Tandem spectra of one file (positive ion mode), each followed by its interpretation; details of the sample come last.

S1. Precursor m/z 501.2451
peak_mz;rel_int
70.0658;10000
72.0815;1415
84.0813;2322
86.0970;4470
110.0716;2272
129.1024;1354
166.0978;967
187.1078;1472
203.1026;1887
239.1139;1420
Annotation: Ion formula probably C24H33N6O6+. This spectrum alone may not be enough to confirm it. Estimated probability 0.66. Elutes at 454 s.
Fragment ions: 70.0658 C4H8N+; 72.0815 C4H10N+; 84.0813 C5H10N+; 86.0970 C5H12N+; 110.0716 C5H8N3+; 129.1024 C6H13N2O+; 166.0978 C8H12N3O+; 187.1078 C8H15N2O3+; 203.1026 C8H15N2O4+; 239.1139 C10H15N4O3+
Chance of each structure for C24H32N6O6 [M+H]+: 0.13 CC(O)C(NC(=O)C(N)Cc1cnc[nH]1)C(=O)N1CCCC1C(=O)NC(Cc1ccccc1)C(=O)O (in silico); 0.87 not listed

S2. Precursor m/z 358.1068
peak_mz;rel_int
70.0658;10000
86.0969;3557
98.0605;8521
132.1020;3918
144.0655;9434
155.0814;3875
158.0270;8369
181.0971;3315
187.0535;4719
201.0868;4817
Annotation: [M+H]+ of C14H19N3O6S; best candidate, uncertain: Deacetoxycephalosporin C, CC1=C(C(=O)O)N2C(=O)C(NC(=O)CCCC(N)C(=O)O)C2SC1. Estimated probability 0.56. Elutes at 456 s.
Fragment ions: 70.0658 C4H8N+; 86.0969 C5H12N+; 98.0605 C5H8NO+; 132.1020 C6H14NO2+; 144.0655 C6H10NO3+; 155.0814 C7H11N2O2+; 158.0270 C6H8NO2S+; 181.0971 C9H13N2O2+ (C5H7NO4S lost); 187.0535 C7H11N2O2S+ (C7H9NO4 lost); 201.0868 C8H13N2O4+ (C6H7NO2S lost)
Chance of each structure for C14H19N3O6S [M+H]+: 0.56 Deacetoxycephalosporin C, CC1=C(C(=O)O)N2C(=O)C(NC(=O)CCCC(N)C(=O)O)C2SC1; 0.03 CC1=CN2C(=O)C(NC(=O)CCCC(N)C(=O)O)C2SC1C(=O)O; 0.41 not listed

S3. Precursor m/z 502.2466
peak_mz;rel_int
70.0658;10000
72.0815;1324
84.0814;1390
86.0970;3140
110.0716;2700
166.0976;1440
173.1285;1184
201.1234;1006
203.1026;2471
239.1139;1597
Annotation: Fragments with one fitting formula: 173.1285 C8H17N2O2+, 166.0976 C8H12N3O+, 110.0716 C5H8N3+, 86.0970 C5H12N+, 84.0814 C5H10N+. Possible markers: 110.0716 (histidine immonium), 86.0970 (leucine or isoleucine immonium). Elutes at 453 s.

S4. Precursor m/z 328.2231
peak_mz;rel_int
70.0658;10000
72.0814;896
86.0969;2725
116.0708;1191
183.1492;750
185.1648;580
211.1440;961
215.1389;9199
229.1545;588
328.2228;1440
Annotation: [M+H]+ of C16H29N3O4; a weak lead is CCC(C)C(NC(=O)C1CCCN1C(=O)C(N)C(C)C)C(=O)O or something close to it. Estimated probability 0.52. Elutes at 462 s.
Fragment ions: 70.0658 C4H8N+; 72.0814 C4H10N+; 86.0969 C5H12N+; 116.0708 C5H10NO2+; 183.1492 C10H19N2O+ (C6H11NO3 lost); 185.1648 C10H21N2O+ (C6H9NO3 lost); 211.1440 C11H19N2O2+ (C5H11NO2 lost); 215.1389 C10H19N2O3+ (C6H11NO lost); 229.1545 C11H21N2O3+ (C5H9NO lost); 328.2228 C16H30N3O4+ (precursor)
Chance of each structure for C16H29N3O4 [M+H]+: 0.28 Ile-Pro-Val, CCC(C)C(N)C(=O)N1CCCC1C(=O)NC(C(=O)O)C(C)C; 0.10 Leu-Pro-Val, CC(C)CC(N)C(=O)N1CCCC1C(=O)NC(C(=O)O)C(C)C; 0.03 CCC(C)C(NC(=O)C1CCCN1C(=O)C(N)C(C)C)C(=O)O; 0.59 not listed

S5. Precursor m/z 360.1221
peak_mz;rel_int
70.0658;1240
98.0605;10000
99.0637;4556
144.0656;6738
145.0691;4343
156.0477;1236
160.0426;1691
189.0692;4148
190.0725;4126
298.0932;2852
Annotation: [M+H]+ of C14H21N3O6S; a weak lead is Isopenicillin N, CC1(C)SC2C(NC(=O)CCCC(N)C(=O)O)C(=O)N2C1C(=O)O or something close to it. Estimated probability 0.53. Elutes at 463 s.
Fragment ions: 70.0658 C4H8N+; 98.0605 C5H8NO+; 144.0656 C6H10NO3+; 145.0691 C7H13OS+; 156.0477 C7H10NOS+; 160.0426 C6H10NO2S+; 189.0692 C7H13N2O2S+ (C7H9NO4 lost)
Chance of each structure for C14H21N3O6S [M+H]+: 0.53 Isopenicillin N, CC1(C)SC2C(NC(=O)CCCC(N)C(=O)O)C(=O)N2C1C(=O)O; 0.03 CC1(C(=O)O)CSC2C(NC(=O)CCCC(N)C(=O)O)C(=O)N2C1; 0.44 not listed

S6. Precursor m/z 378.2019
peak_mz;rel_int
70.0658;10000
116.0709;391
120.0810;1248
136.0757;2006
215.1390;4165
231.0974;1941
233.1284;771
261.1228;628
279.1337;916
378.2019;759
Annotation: [M+H]+ of C19H27N3O5; a weak lead is Tyr-Pro-Val, CC(C)C(NC(=O)C1CCCN1C(=O)C(N)Cc1ccc(O)cc1)C(=O)O or something close to it. Estimated probability 0.68. Elutes at 461 s.
Fragment ions: 70.0658 C4H8N+; 120.0810 C8H10N+; 136.0757 C8H10NO+; 215.1390 C10H19N2O3+ (C9H9NO2 lost); 231.0974 C9H15N2O5+ (C10H13N lost); 233.1284 C13H17N2O2+ (C6H11NO3 lost); 261.1228 C14H17N2O3+ (C5H11NO2 lost); 279.1337 C14H19N2O4+ (C5H9NO lost); 378.2019 C19H28N3O5+ (precursor)
Chance of each structure for C19H27N3O5 [M+H]+: 0.68 Tyr-Pro-Val, CC(C)C(NC(=O)C1CCCN1C(=O)C(N)Cc1ccc(O)cc1)C(=O)O; 0.32 not listed

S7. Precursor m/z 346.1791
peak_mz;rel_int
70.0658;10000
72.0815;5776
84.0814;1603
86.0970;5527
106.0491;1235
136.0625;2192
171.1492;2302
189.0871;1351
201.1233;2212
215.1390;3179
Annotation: Likely formula C15H27N3O4S ([M+H]+, ion C15H28N3O4S+). This scan alone may not settle the call. Estimated probability 0.88. Elutes at 459 s.
Fragment ions: 70.0658 C4H8N+; 72.0815 C4H10N+; 84.0814 C5H10N+; 86.0970 C5H12N+; 106.0491 C3H8NO3+; 136.0625 C7H8N2O+•; 171.1492 C9H19N2O+ (C6H9NO3S lost); 189.0871 C7H13N2O4+ (C8H15NS lost); 201.1233 C9H17N2O3+ (C6H11NOS lost); 215.1390 C10H19N2O3+ (C5H9NOS lost)

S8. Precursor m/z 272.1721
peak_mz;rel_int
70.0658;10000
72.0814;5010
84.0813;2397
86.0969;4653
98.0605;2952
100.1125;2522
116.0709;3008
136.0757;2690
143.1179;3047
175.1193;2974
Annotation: Likely formula C11H21N5O3 ([M+H]+, ion C11H22N5O3+). This scan alone may not settle the call. Estimated probability 0.79. Elutes at 455 s.
Fragment ions: 70.0658 C4H8N+; 72.0814 C4H10N+; 84.0813 C5H10N+ (C6H12N4O3 lost); 86.0969 C5H12N+ (C6H10N4O3 lost); 98.0605 C5H8NO+ (C6H14N4O2 lost); 100.1125 C6H14N+ (C5H8N4O3 lost); 116.0709 C5H10NO2+ (C6H12N4O lost); 136.0757 C8H10NO+ (C3H12N4O2 lost); 143.1179 C7H15N2O+ (C4H7N3O2 lost); 175.1193 C6H15N4O2+ (C5H7NO lost)

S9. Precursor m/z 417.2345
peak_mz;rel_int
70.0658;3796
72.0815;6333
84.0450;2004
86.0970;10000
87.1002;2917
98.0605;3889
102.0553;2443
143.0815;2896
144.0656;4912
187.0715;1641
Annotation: Fragments with one fitting formula: 144.0656 C6H10NO3+, 143.0815 C6H11N2O2+, 102.0553 C4H8NO2+, 98.0605 C5H8NO+, 86.0970 C5H12N+, 84.0450 C4H6NO+. Possible markers: 86.0970 (leucine or isoleucine immonium), 84.0450 (glutamate or glutamine fragment). Elutes at 464 s.

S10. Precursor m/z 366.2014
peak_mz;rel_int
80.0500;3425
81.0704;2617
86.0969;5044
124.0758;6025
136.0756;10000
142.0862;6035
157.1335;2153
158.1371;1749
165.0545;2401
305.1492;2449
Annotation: Likely formula C18H27N3O5 ([M+H]+, ion C18H28N3O5+). Estimated probability 0.77. Elutes at 463 s.
Fragment ions: 80.0500 C5H6N+; 81.0704 C6H9+; 86.0969 C5H12N+; 124.0758 C7H10NO+; 136.0756 C8H10NO+; 142.0862 C7H12NO2+; 157.1335 C8H17N2O+; 165.0545 C9H9O3+; 305.1492 C16H21N2O4+ (C2H7NO lost)
Chance of each structure for C18H27N3O5 [M+H]+: 0.08 Ala-Leu-Tyr, CC(C)CC(NC(=O)C(C)N)C(=O)NC(Cc1ccc(O)cc1)C(=O)O; 0.05 Leu-Ala-Tyr, CC(C)CC(N)C(=O)NC(C)C(=O)NC(Cc1ccc(O)cc1)C(=O)O; 0.05 Ile-Ala-Tyr, CCC(C)C(N)C(=O)NC(C)C(=O)NC(Cc1ccc(O)cc1)C(=O)O; 0.82 not listed

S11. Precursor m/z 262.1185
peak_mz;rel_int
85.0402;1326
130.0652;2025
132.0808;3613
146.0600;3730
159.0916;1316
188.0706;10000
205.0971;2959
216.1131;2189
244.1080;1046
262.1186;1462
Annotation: [M+H]+ of C13H15N3O3; a weak lead is Glycyl-tryptophan, NCC(=O)NC(Cc1c[nH]c2ccccc12)C(=O)O or something close to it. Estimated probability 0.68. Elutes at 463 s.
Fragment ions: 85.0402 C3H5N2O+ (C10H11NO2 lost); 130.0652 C9H8N+ (C4H8N2O3 lost); 132.0808 C9H10N+ (C4H6N2O3 lost); 146.0600 C9H8NO+ (C4H8N2O2 lost); 159.0916 C10H11N2+ (C3H5NO3 lost); 188.0706 C11H10NO2+ (C2H6N2O lost); 205.0971 C11H13N2O2+ (C2H3NO lost); 216.1131 C12H14N3O+ (CH2O2 lost); 244.1080 C13H14N3O2+ (H2O lost); 262.1186 C13H16N3O3+ (precursor)
Chance of each structure for C13H15N3O3 [M+H]+: 0.68 Glycyl-tryptophan, NCC(=O)NC(Cc1c[nH]c2ccccc12)C(=O)O; 0.32 not listed

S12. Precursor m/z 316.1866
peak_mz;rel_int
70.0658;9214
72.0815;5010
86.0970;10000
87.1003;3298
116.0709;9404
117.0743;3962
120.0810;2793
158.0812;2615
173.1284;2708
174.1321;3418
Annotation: Likely formula C14H25N3O5 ([M+H]+, ion C14H26N3O5+). Estimated probability 0.85. Elutes at 455 s.
Fragment ions: 70.0658 C4H8N+; 72.0815 C4H10N+; 86.0970 C5H12N+; 116.0709 C5H10NO2+; 120.0810 C8H10N+ (C6H16N2O5 lost); 158.0812 C7H12NO3+ (C7H14N2O2 lost); 173.1284 C8H17N2O2+ (C6H9NO3 lost)
Chance of each structure for C14H25N3O5 [M+H]+: 0.14 Ser-Leu-Pro, CC(C)CC(NC(=O)C(N)CO)C(=O)N1CCCC1C(=O)O; 0.14 Thr-Val-Pro, CC(C)C(NC(=O)C(N)C(C)O)C(=O)N1CCCC1C(=O)O; 0.14 Leu-Ser-Pro, CC(C)CC(N)C(=O)NC(CO)C(=O)N1CCCC1C(=O)O; 0.13 Ser-Ile-Pro, CCC(C)C(NC(=O)C(N)CO)C(=O)N1CCCC1C(=O)O; 0.07 Val-Thr-Pro, CC(C)C(N)C(=O)NC(C(=O)N1CCCC1C(=O)O)C(C)O; 0.38 not listed

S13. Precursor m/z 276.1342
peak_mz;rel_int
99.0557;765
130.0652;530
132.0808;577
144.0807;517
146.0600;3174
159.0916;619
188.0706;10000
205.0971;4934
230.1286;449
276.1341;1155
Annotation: Likely Alanyl-tryptophan, CC(N)C(=O)NC(Cc1c[nH]c2ccccc12)C(=O)O or a close isomer (C14H17N3O3, [M+H]+). Estimated probability 0.74. Elutes at 462 s.
Fragment ions: 99.0557 C4H7N2O+ (C10H11NO2 lost); 130.0652 C9H8N+ (C5H10N2O3 lost); 132.0808 C9H10N+ (C5H8N2O3 lost); 144.0807 C10H10N+ (C4H8N2O3 lost); 146.0600 C9H8NO+ (C5H10N2O2 lost); 159.0916 C10H11N2+ (C4H7NO3 lost); 188.0706 C11H10NO2+ (C3H8N2O lost); 205.0971 C11H13N2O2+ (C3H5NO lost); 230.1286 C13H16N3O+ (CH2O2 lost); 276.1341 C14H18N3O3+ (precursor)
Chance of each structure for C14H17N3O3 [M+H]+: 0.74 Alanyl-tryptophan, CC(N)C(=O)NC(Cc1c[nH]c2ccccc12)C(=O)O; 0.26 not listed

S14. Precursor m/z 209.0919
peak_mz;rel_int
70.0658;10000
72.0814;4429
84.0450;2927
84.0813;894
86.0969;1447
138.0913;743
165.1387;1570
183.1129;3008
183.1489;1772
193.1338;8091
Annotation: Likely formula C10H12N2O3 ([M+H]+, ion C10H13N2O3+). Estimated probability 0.77. Elutes at 461 s.
Fragment ions: 70.0658 C4H8N+ (C6H5NO3 lost); 72.0814 C4H10N+ (C6H3NO3 lost); 84.0450 C4H6NO+ (C6H7NO2 lost); 84.0813 C5H10N+ (C5H3NO3 lost); 138.0913 C8H12NO+ (C2HNO2 lost)

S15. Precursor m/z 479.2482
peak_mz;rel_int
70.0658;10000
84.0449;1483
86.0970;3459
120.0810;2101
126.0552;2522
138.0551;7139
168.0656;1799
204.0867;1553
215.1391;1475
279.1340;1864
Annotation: Likely formula C23H34N4O7 ([M+H]+, ion C23H35N4O7+). This scan alone may not settle the call. Estimated probability 0.75. Elutes at 460 s.
Fragment ions: 70.0658 C4H8N+; 84.0449 C4H6NO+; 86.0970 C5H12N+; 120.0810 C8H10N+; 126.0552 C6H8NO2+; 138.0551 C7H8NO2+; 168.0656 C8H10NO3+; 204.0867 C8H14NO5+; 215.1391 C10H19N2O3+; 279.1340 C14H19N2O4+

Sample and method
Sample origin: Streptomyces clavuligerus
MS platform: Q Exactive
Sample metadata: extract: methanol; genotype: nocE overexpression
Title: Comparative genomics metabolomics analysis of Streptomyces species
Keywords: Clavulanic acid, Streptomyces, Microbial metabolomics
Accession: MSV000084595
